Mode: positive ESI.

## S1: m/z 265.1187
80.9480 <3>
99.0441 <2> <C5H7O2+>
176.1068 <2> <C11H14NO+ (C2H3NO3 lost)>
202.0865 <2> <C12H12NO2+ (CH5NO2 lost)>
203.1173 <2> <C12H15N2O+ (CH2O3 lost)>
205.0978 <2> <C11H13N2O2+ (C2H4O2 lost)>
206.0812 <2> <C11H12NO3+ (C2H5NO lost)>
219.1160 <4>
220.0959 <3>
221.0920 <2> <C11H13N2O3+ (C2H4O lost)>
221.1289 <4> <C12H17N2O2+ (CO2 lost)>
229.0976 <3> <C13H13N2O2+ (2 H2O lost)>
230.0819 <2> <C13H12NO3+ (H2O + NH3 lost)>
247.0709 <2>
247.1081 <22> <C13H15N2O3+ (H2O lost)>
247.1442 <11>
248.0897 <3>
265.1195 <100> <C13H17N2O4+ precursor>
Annotation: Best ion formula, uncertain: C13H17N2O4+. Estimated probability 0.75. It comes off at 43 s.

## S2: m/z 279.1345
80.9480 <5>
99.0441 <44> <C5H7O2+>
101.0235 <10> <C4H5O3+>
117.0546 <23> <C5H9O3+>
147.0916 <4> <C9H11N2+>
149.0236 <6> <C8H5O3+>
163.0869 <3> <C9H11N2O+>
216.1024 <3> <C13H14NO2+ (CH5NO2 lost)>
217.0712 <17>
233.1292 <4> <C13H17N2O2+ (CH2O2 lost)>
234.1127 <3> <C13H16NO3+ (CH3NO lost)>
235.1441 <4> <C13H19N2O2+ (CO2 lost)>
247.1084 <6> <C13H15N2O3+ (CH4O lost)>
261.0884 <5>
261.1237 <16> <C14H17N2O3+ (H2O lost)>
261.1578 <3>
262.1060 <5>
279.1355 <100> <C14H19N2O4+ precursor>
Annotation: Best ion formula, uncertain: C14H19N2O4+. A better scan would help confirm this. Estimated probability 0.61. It comes off at 44 s.

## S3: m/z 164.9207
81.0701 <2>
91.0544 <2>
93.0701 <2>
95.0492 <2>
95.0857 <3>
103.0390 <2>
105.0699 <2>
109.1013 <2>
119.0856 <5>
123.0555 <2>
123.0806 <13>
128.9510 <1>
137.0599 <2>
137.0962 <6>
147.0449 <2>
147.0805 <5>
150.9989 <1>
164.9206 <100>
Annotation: No formula scored well. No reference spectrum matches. It comes off at 45 s.

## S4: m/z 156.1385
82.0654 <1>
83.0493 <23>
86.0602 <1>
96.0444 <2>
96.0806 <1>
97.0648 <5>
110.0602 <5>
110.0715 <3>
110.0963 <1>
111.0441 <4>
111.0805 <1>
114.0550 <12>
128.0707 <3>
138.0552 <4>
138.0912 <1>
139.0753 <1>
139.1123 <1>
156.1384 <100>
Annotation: Ion formula C9H18NO+; adduct and structure open. It comes off at 47 s.

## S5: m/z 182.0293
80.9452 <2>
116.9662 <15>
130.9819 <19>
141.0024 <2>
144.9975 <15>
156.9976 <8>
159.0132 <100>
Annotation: Reads as inorganic or metal-containing ion. A better scan would help confirm this. Estimated probability 0.78. It comes off at 48 s.

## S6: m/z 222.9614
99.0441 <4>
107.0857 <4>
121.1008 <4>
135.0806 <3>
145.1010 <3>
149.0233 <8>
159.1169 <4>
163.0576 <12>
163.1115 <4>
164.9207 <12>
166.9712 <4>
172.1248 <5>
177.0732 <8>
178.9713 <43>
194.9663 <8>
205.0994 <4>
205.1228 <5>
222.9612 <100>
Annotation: Precursor loses CO to 194.9663, CO2 to 178.9713. No formula scored well. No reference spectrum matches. It comes off at 49 s.

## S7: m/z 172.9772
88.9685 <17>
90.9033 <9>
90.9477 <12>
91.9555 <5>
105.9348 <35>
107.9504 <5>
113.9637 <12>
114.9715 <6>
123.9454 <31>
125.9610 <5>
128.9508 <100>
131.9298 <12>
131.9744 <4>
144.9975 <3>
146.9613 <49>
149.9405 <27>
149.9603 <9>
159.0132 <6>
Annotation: Reads as inorganic or metal-containing ion. Estimated probability 0.80. It comes off at 49 s.

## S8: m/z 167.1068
79.0545 <21> <C6H7+ (C4H8O2 lost)>
81.0701 <20> <C6H9+ (C4H6O2 lost)>
83.0605 <29>
84.9598 <56>
85.0649 <34> <C5H9O+ (C5H6O lost)>
93.0699 <32> <C7H9+ (C3H6O2 lost)>
107.0856 <100> <C8H11+ (C2H4O2 lost)>
109.0649 <67> <C7H9O+ (C3H6O lost)>
111.0232 <22>
121.1012 <48> <C9H13+ (CH2O2 lost)>
125.0710 <79>
125.0962 <23> <C8H13O+ (C2H2O lost)>
131.0857 <23> <C10H11+ (2 H2O lost)>
139.0182 <20>
144.0016 <25>
149.0597 <20>
149.0962 <65> <C10H13O+ (H2O lost)>
167.1064 <65> <C10H15O2+ precursor>
Annotation: C10H15O2+; most likely C10H14O2 as [M+H]+. No structure assigned. Estimated probability 0.78. It comes off at 51 s.

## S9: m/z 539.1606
152.0319 <11> <C5H7NNaO3+>
192.0632 <14> <C8H11NNaO3+>
219.0746 <5> <C9H12N2NaO3+>
236.0534 <5> <C9H11NNaO5+>
253.0790 <2> <C9H14N2NaO5+>
263.0641 <20> <C10H12N2NaO5+>
275.1001 <6> <C12H16N2NaO4+>
281.0746 <13> <C10H14N2NaO6+>
299.0856 <3> <C10H16N2NaO7+>
303.0954 <6> <C13H16N2NaO5+>
321.1060 <9> <C13H18N2NaO6+>
392.1068 <3> <C15H19N3NaO8+>
410.1173 <11> <C15H21N3NaO9+>
450.1483 <8> <C18H25N3NaO9+ (C2H3NO3 lost)>
494.1392 <4> <C19H25N3NaO11+ (CH3NO lost)>
511.1627 <2>
521.1523 <3>
539.1592 <100> <C20H28N4NaO12+ precursor>
Annotation: Best ion formula, uncertain: C20H28N4NaO12+. Estimated probability 0.66. It comes off at 53 s.

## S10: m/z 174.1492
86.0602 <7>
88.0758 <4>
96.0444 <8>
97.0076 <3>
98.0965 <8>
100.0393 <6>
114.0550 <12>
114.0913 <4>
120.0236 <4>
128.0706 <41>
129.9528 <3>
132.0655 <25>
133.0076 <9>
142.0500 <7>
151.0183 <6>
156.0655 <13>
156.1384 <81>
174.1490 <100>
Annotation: C9H20NO2+; most likely C9H19NO2 as [M+H]+. No structure assigned. It comes off at 54 s.

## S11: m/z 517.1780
84.0445 <57> <C4H6NO+>
102.0550 <36> <C4H8NO2+>
122.0600 <15> <C7H8NO+>
130.0500 <100> <C5H8NO3+>
147.0765 <40> <C5H11N2O3+>
150.0550 <26> <C8H8NO2+>
168.0656 <92> <C8H10NO3+>
195.0765 <24> <C9H11N2O3+>
196.0605 <46> <C9H10NO4+>
213.0871 <56> <C9H13N2O4+>
214.0710 <12> <C9H12NO5+>
241.0820 <56> <C10H13N2O5+>
259.0927 <62> <C10H15N2O6+>
325.1033 <16> <C14H17N2O7+>
342.1300 <16> <C14H20N3O7+>
453.1619 <22> <C19H25N4O9+ (CH2O2 + H2O lost)>
471.1726 <33> <C19H27N4O10+ (CH2O2 lost)>
499.1668 <13> <C20H27N4O11+ (H2O lost)>
Annotation: Best ion formula, uncertain: C20H29N4O12+. Likely class: Carboxylic acids and derivatives. Estimated probability 0.80. It comes off at 55 s.

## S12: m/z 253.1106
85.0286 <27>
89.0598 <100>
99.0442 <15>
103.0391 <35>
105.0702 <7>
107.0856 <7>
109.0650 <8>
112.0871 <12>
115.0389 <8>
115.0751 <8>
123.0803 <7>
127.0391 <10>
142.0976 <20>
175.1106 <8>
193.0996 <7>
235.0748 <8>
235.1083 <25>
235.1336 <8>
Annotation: Fragments with one fitting formula: 142.0976 C6H12N3O+, 123.0803 C8H11O+, 115.0751 C6H11O2+, 112.0871 C5H10N3+, 109.0650 C7H9O+, 107.0856 C8H11+, 105.0702 C8H9+, 103.0391 C4H7O3+, 89.0598 C4H9O2+. No formula scored well. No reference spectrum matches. It comes off at 57 s.

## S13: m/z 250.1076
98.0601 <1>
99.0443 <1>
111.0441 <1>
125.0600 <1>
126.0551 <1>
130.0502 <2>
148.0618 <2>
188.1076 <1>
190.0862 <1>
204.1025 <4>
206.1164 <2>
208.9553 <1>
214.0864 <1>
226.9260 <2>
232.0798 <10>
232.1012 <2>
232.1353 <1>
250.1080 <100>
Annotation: Best ion formula, uncertain: C13H16NO4+. It comes off at 57 s.

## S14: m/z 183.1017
81.0701 <8> <C6H9+>
93.0700 <17> <C7H9+ (C3H6O3 lost)>
95.0856 <20> <C7H11+ (C3H4O3 lost)>
97.0649 <17> <C6H9O+ (C4H6O2 lost)>
99.0441 <21> <C5H7O2+ (C5H8O lost)>
109.1013 <9> <C8H13+ (C2H2O3 lost)>
113.9637 <100>
119.0856 <10> <C9H11+ (CH2O2 + H2O lost)>
123.0805 <30> <C8H11O+ (C2H4O2 lost)>
125.0598 <37> <C7H9O2+ (C3H6O lost)>
131.9743 <31>
137.0962 <27> <C9H13O+ (CH2O2 lost)>
141.9587 <20>
147.0805 <12> <C10H11O+ (2 H2O lost)>
155.1068 <10> <C9H15O2+ (CO lost)>
159.9692 <16>
165.0910 <34> <C10H13O2+ (H2O lost)>
183.1011 <12> <C10H15O3+ precursor>
Annotation: C10H15O3+; most likely C10H14O3 as [M+H]+. No structure assigned. Estimated probability 0.79. It comes off at 57 s.

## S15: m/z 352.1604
83.0493 <14> <C5H7O+>
84.0446 <14> <C4H6NO+>
95.0493 <11> <C6H7O+>
104.1071 <100> <C5H14NO+>
111.0440 <17> <C6H7O2+>
132.1019 <29> <C6H14NO2+>
137.0708 <11>
140.0708 <11> <C7H10NO2+>
174.1132 <24> <C8H16NO3+>
216.0985 <63>
228.0991 <18> <C11H16O5+•>
289.1161 <12> <C12H19NO7+•>
306.1062 <21>
307.0929 <11>
317.1126 <15>
334.0991 <35>
334.1384 <43>
335.1201 <29>
Annotation: Best ion formula, uncertain: C14H26NO9+. A better scan would help confirm this. Estimated probability 0.75. It comes off at 59 s.

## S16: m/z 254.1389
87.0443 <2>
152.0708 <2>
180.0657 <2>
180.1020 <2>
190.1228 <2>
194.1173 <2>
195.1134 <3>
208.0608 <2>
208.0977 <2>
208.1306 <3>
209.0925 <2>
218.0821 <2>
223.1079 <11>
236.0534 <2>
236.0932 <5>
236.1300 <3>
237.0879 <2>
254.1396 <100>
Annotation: Ion formula C13H20NO4+; adduct and structure open. Another ion of the same compound would help confirm this. It comes off at 59 s.

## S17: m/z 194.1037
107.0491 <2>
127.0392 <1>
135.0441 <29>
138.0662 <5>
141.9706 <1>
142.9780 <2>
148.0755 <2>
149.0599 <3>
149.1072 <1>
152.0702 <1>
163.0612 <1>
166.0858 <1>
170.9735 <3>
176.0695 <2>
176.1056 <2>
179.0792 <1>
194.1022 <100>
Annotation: Fragments with one fitting formula: 138.0662 C6H8N3O+. No formula scored well. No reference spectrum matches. It comes off at 59 s.

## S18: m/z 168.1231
89.0598 <100> <C4H9O2+ (C2H9NO2 lost)>
107.0703 <5> <C4H11O3+ (C2H7NO lost)>
126.0551 <8>
130.9819 <8>
133.0860 <12> <C6H13O3+ (H2O + NH3 lost)>
136.0757 <2>
140.0706 <2>
144.9976 <15>
150.0550 <3>
150.0911 <4>
151.0966 <49> <C6H15O4+ (NH3 lost)>
Annotation: [M+NH4]+ of C6H14O4, probably Triethylene glycol, OCCOCCOCCO. Likely class: Organooxygen compounds. Estimated probability 0.80. It comes off at 59 s.
Structure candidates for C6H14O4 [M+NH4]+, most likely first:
  Triethylene glycol, OCCOCCOCCO: 0.80
  other: 0.20

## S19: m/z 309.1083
95.0491 <4> <C6H7O+>
99.0443 <4> <C5H7O2+>
117.0545 <4> <C5H9O3+>
139.0728 <6>
151.0738 <6>
245.0930 <5> <C13H13N2O3+ (CH2O2 + H2O lost)>
247.1075 <8> <C13H15N2O3+ (CH2O3 lost)>
249.0872 <4> <C12H13N2O4+ (C2H4O2 lost)>
250.0935 <5>
263.1028 <8> <C13H15N2O4+ (CH2O2 lost)>
263.1378 <4>
265.1184 <5> <C13H17N2O4+ (CO2 lost)>
273.0865 <7> <C14H13N2O4+ (2 H2O lost)>
291.0980 <31> <C14H15N2O5+ (H2O lost)>
291.1339 <19>
292.0852 <4>
292.1241 <6>
309.1092 <100> <C14H17N2O6+ precursor>
Annotation: C14H17N2O6+; most likely C14H16N2O6 as [M+H]+. No structure assigned. Estimated probability 0.87. It comes off at 59 s.
Structure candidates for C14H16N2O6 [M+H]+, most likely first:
  Indicaxanthin, O=C([O-])C1=CC(=CC=[N+]2CCCC2C(=O)O)CC(C(=O)O)N1: 0.10
  other: 0.90

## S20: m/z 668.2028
152.0322 <15> <C5H7NNaO3+>
192.0631 <14> <C8H11NNaO3+>
219.0747 <8> <C9H12N2NaO3+>
236.0532 <3> <C9H11NNaO5+>
237.0844 <3> <C9H14N2NaO4+>
263.0642 <25> <C10H12N2NaO5+>
275.1001 <8> <C12H16N2NaO4+>
281.0749 <18> <C10H14N2NaO6+>
299.0861 <4>
303.0954 <9> <C13H16N2NaO5+>
321.1053 <9>
365.0963 <3> <C14H18N2NaO8+>
392.1046 <3>
410.1173 <12> <C15H21N3NaO9+>
428.1283 <3> <C15H23N3NaO10+>
432.1385 <3> <C18H23N3NaO8+>
539.1604 <6> <C20H28N4NaO12+>
668.2025 <100> <C25H35N5NaO15+ precursor>
Annotation: C25H35N5NaO15+; most likely C25H35N5O15 as [M+Na]+. No structure assigned. Likely class: Carboxylic acids and derivatives. Another ion of the same compound would help confirm this. Estimated probability 0.89. It comes off at 60 s.

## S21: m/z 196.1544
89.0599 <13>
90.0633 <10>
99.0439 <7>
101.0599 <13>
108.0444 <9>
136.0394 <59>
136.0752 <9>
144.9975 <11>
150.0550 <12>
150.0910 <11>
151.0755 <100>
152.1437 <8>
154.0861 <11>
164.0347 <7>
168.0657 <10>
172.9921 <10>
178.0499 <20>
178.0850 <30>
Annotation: Best ion formula, uncertain: C8H22NO4+. A better scan would help confirm this. It comes off at 60 s.

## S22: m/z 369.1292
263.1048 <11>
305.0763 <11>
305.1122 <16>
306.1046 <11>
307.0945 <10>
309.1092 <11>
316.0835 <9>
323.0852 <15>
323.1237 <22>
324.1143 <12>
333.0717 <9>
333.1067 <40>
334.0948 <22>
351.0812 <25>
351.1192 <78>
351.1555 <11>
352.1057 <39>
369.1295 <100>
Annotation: Ion formula C16H21N2O8+; adduct and structure open. A better scan would help confirm this. It comes off at 65 s.

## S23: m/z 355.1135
220.0981 <15>
248.0918 <18> <C13H14NO4+>
274.0717 <14> <C14H12NO5+ (CH7NO3 lost)>
291.0968 <34> <C14H15N2O5+ (CH2O2 + H2O lost)>
292.0814 <19> <C14H14NO6+ (CH5NO2 lost)>
292.1222 <15>
293.1135 <21> <C14H17N2O5+ (CH2O3 lost)>
309.1079 <40> <C14H17N2O6+ (CH2O2 lost)>
310.1357 <15>
319.0918 <47> <C15H15N2O6+ (2 H2O lost)>
319.1268 <14>
320.0783 <20>
320.1171 <18>
337.1029 <100> <C15H17N2O7+ (H2O lost)>
337.1410 <47>
338.0853 <30>
338.1298 <33>
355.1131 <90> <C15H19N2O8+ precursor>
Annotation: C15H19N2O8+; most likely C15H18N2O8 as [M+H]+. No structure assigned. Estimated probability 0.86. It comes off at 65 s.

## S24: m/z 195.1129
89.0598 <100>
93.0701 <3>
107.0704 <4>
107.0856 <3>
133.0860 <24>
135.0803 <3>
135.1172 <2>
136.0761 <3>
138.0662 <3>
149.0963 <4>
151.0966 <4>
153.1022 <4>
154.0863 <2>
167.0814 <3>
177.1018 <8> <C10H13N2O+ (H2O lost)>
195.1125 <75> <C10H15N2O2+ precursor>
Annotation: C10H15N2O2+; most likely C10H14N2O2 as [M+H]+. No structure assigned. Estimated probability 0.79. It comes off at 66 s.
Structure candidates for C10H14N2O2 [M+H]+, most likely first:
  O=C1C2CCCN2C(=O)C2CCCN12: 0.11
  Laccarin, CC(O)=C1C(O)=NC2C1=NCCC2C: 0.04
  other: 0.85

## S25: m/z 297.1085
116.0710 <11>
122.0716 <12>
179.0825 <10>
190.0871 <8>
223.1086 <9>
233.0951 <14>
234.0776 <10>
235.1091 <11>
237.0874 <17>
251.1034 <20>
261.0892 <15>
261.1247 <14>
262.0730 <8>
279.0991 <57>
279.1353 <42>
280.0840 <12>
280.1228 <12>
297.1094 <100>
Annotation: Ion formula C13H17N2O6+; adduct and structure open. A better scan would help confirm this. It comes off at 67 s.

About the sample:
Source given for the study: environmental samples
MS platform: Q Exactive
Study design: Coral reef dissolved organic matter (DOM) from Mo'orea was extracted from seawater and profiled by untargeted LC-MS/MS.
Material: seawater DOM (PPL extract)
Setting: coral reef, Mo'orea
Method: Q Exactive LC-MS/MS, PPL extract
Data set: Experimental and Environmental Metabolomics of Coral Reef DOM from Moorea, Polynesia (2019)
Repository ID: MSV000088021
